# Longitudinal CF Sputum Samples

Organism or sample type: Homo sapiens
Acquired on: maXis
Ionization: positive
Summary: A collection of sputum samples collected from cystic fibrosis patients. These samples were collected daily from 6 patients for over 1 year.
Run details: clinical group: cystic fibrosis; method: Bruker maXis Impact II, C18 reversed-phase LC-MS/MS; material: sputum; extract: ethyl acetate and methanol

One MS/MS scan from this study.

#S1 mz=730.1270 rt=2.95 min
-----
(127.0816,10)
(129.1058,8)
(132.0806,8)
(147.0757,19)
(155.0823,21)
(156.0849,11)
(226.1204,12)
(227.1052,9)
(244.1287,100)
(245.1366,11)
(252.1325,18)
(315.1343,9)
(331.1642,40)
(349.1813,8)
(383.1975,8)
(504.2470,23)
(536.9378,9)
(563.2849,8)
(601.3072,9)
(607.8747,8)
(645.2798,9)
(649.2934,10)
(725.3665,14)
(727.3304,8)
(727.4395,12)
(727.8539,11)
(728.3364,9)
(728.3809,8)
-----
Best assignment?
Fragments with one fitting formula: 147.0757 C5H11N2O3+, 132.0806 C9H10N+.
